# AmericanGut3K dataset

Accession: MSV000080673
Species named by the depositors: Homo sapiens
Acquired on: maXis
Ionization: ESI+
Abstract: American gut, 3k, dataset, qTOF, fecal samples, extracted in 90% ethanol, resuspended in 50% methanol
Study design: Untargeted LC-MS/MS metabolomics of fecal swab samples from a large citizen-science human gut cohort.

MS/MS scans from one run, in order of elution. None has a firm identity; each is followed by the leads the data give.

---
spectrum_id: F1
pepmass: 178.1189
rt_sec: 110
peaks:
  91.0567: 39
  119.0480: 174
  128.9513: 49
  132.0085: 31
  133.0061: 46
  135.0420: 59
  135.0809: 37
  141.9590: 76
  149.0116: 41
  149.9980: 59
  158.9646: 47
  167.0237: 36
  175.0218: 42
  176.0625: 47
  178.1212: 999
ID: Tentative composition C9H17NNaO+. A better scan would help confirm this.

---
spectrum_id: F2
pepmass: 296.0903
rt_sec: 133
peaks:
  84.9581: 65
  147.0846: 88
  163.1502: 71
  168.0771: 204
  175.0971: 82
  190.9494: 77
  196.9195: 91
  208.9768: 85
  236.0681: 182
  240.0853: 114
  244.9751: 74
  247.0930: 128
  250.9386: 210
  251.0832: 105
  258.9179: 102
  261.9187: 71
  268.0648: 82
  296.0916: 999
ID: Tentative composition C17H14NO4+. A better scan would help confirm this.

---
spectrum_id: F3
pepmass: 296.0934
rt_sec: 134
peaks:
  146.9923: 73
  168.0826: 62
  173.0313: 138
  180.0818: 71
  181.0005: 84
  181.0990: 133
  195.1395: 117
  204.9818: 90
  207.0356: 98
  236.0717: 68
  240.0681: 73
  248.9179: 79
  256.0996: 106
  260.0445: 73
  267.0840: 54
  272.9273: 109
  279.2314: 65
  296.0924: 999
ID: Tentative composition C17H14NO4+. A better scan would help confirm this.

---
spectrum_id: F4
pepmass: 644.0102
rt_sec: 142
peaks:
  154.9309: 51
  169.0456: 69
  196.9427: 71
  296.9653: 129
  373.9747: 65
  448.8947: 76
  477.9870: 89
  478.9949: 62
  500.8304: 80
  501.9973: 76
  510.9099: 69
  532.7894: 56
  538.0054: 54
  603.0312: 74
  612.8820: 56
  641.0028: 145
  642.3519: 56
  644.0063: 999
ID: No formula scored well. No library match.

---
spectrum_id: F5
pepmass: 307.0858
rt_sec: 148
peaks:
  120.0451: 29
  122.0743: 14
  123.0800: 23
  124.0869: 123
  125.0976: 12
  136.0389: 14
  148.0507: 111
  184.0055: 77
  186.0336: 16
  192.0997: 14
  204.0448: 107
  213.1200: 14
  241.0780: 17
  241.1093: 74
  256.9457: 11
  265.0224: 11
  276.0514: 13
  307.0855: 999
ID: Tentatively Cc1cc(C)nc(NS(=O)(=O)c2ccc(NC=O)cc2)n1 (C13H14N4O3S, [M+H]+). Class: Benzene and substituted derivatives.
Possible structures for C13H14N4O3S [M+H]+ (probability): Cc1cc(C)nc(NS(=O)(=O)c2ccc(NC=O)cc2)n1 0.69; none of these 0.31
Peak assignments: 307.0855 precursor; 241.1093 C13H13N4O+ (H2O2S lost); 204.0448 C9H8N4S+•; 192.0997 C9H12N4O+•; 186.0336 C6H8N3O2S+; 184.0055 C7H6NO3S+; 148.0507 C7H6N3O+; 136.0389 C7H6NO2+; 124.0869 C6H10N3+; 123.0800 C8H11O+; 120.0451 C7H6NO+

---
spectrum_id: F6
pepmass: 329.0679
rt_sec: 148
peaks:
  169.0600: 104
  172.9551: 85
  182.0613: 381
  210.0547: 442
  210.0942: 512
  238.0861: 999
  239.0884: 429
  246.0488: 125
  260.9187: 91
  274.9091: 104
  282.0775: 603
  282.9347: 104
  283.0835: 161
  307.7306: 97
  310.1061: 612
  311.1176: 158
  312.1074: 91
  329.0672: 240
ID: Tentative composition C13H14N4NaO3S+. Another ion of the same compound would help confirm this.

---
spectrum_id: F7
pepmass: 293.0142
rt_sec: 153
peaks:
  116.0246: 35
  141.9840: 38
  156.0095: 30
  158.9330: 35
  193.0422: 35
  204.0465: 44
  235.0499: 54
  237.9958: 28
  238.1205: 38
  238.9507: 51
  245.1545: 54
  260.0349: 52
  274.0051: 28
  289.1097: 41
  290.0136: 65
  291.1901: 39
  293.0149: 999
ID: Tentative composition C9H10N4NaO2S2+.

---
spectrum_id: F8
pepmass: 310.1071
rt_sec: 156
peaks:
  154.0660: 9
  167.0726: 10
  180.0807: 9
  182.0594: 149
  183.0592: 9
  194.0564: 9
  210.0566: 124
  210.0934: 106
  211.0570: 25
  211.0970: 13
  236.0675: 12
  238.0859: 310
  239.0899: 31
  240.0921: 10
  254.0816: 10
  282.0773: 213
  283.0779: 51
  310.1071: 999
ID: Tentative composition C18H16NO4+. A better scan would help confirm this.
Peak assignments: 310.1071 precursor; 282.0773 C16H12NO4+ (C2H4 lost); 238.0859 C15H12NO2+ (C3H4O2 lost); 182.0594 C12H8NO+

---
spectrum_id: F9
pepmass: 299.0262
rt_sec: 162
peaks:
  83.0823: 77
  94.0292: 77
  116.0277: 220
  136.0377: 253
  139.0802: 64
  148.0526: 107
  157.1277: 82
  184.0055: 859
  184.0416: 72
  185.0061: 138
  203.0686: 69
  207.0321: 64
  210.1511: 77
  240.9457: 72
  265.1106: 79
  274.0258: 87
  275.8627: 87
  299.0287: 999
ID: Small ions: 94.0292 C5H4NO+. Tentative formulas, best first: C10H11N4O3S2+ (score 0.27, explains 55%). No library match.

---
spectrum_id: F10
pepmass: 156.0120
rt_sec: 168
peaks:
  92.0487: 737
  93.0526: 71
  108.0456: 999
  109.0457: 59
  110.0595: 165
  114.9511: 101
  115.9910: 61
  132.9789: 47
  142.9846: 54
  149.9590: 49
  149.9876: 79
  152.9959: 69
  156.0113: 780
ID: Tentative composition C6H6NO2S+. A better scan would help confirm this.

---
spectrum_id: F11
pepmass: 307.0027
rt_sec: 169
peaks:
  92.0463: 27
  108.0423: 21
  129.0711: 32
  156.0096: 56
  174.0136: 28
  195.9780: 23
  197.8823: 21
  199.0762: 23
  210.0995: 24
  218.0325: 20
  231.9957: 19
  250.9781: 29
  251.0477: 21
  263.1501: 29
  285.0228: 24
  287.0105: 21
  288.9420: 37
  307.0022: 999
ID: [M+Na]+ of C10H9ClN4O2S; a weak lead is Sulfachloropyridazine, Nc1ccc(S(=O)(=O)Nc2ccc(Cl)nn2)cc1 or something close to it.

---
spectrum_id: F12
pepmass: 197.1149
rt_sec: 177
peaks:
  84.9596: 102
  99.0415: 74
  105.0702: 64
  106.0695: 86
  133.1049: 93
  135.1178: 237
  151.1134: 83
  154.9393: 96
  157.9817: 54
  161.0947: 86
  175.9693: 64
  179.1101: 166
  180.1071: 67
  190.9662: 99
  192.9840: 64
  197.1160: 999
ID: Losses from the precursor: 2 H2O to 161.0947. No formula scored well. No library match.

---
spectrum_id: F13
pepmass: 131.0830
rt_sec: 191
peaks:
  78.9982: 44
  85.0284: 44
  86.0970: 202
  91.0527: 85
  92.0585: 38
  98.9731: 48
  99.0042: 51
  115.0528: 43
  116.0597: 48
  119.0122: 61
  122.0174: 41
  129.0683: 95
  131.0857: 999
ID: Small ions: 85.0284 C4H5O2+. No formula scored well. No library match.

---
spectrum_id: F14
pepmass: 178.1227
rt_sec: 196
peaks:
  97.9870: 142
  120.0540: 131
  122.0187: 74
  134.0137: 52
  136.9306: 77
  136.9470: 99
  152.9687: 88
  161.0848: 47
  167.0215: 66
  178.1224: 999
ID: Tentative composition C11H16NO+.

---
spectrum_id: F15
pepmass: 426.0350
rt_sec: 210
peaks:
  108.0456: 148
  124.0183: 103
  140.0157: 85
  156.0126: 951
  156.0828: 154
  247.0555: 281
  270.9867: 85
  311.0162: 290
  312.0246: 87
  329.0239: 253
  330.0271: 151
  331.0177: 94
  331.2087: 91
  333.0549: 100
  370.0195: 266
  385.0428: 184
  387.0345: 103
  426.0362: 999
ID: Likely formula C15H15N5O4S3 ([M+H]+, ion C15H16N5O4S3+). A better scan would help confirm this.
Possible structures for C15H15N5O4S3 [M+H]+ (probability): Cc1nnc(NS(=O)(=O)c2ccc(NS(=O)(=O)c3ccc(N)cc3)cc2)s1 (in silico) 0.16; none of these 0.84
Peak assignments: 426.0362 precursor; 370.0195 C13H14N4O3S3+•; 329.0239 C10H11N5O4S2+•; 140.0157 C6H6NOS+

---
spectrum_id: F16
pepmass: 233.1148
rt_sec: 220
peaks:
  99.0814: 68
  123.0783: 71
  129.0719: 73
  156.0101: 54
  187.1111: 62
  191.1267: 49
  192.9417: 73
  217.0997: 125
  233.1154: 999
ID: Tentative composition C12H18NaO3+.

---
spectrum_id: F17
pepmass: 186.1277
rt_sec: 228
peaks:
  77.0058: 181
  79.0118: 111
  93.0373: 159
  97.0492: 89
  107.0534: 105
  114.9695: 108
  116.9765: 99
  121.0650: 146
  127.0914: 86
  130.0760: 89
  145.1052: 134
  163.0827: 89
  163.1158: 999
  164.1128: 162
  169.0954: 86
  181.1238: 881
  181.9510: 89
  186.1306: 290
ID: No formula scored well. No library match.

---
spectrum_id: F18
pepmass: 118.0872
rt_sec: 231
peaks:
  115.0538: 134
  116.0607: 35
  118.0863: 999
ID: Tentative composition C5H12NO2+.

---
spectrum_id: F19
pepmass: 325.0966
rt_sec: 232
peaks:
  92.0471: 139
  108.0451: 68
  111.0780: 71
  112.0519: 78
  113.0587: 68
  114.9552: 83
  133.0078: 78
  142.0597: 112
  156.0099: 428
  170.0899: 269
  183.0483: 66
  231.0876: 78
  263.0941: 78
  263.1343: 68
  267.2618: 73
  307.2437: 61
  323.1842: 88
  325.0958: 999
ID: Likely formula C13H16N4O4S ([M+H]+, ion C13H17N4O4S+).

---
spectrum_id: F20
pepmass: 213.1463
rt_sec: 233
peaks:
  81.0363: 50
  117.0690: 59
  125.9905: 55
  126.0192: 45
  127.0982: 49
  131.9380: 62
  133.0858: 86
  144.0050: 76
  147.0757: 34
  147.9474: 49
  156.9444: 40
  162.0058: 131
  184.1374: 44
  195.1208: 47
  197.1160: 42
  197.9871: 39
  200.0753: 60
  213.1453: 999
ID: No formula scored well. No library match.

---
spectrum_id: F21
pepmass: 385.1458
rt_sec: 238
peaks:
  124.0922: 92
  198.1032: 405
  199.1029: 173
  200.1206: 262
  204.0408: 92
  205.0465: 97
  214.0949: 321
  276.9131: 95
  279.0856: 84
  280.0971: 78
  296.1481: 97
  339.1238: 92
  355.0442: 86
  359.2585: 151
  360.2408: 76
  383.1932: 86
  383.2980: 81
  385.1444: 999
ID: Tentative composition C18H21N6O2S+. A better scan would help confirm this.

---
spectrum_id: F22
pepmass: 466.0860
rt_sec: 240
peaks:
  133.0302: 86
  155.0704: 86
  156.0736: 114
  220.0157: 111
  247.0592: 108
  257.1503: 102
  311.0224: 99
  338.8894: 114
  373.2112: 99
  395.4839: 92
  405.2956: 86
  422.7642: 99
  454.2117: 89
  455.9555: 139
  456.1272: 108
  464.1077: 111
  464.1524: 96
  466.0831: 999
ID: Tentative composition C18H20N5O6S2+. A better scan would help confirm this.

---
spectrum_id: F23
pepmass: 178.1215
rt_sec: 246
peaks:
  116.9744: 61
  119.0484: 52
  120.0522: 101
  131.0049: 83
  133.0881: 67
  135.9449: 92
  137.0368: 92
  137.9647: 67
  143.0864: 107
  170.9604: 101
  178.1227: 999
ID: Tentative composition C11H16NO+. A better scan would help confirm this.

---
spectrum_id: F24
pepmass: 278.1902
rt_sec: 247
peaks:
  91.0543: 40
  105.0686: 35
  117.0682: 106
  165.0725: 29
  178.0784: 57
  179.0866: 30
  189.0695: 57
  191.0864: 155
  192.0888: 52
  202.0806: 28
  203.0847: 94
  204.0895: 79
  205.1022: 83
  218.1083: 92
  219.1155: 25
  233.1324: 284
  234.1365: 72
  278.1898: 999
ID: Tentative composition C20H24N+. A better scan would help confirm this.
Peak assignments: 278.1898 precursor; 233.1324 C18H17+ (C2H7N lost); 219.1155 C17H15+ (C3H9N lost); 218.1083 C17H14+•; 191.0864 C15H11+ (C5H13N lost); 178.0784 C14H10+•; 105.0686 C8H9+; 91.0543 C7H7+

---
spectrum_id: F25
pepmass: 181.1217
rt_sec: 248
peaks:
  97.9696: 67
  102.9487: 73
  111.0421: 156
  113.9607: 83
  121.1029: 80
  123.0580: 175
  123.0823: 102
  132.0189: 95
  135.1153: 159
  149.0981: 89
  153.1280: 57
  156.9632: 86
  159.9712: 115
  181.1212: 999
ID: Tentative composition C11H17O2+.
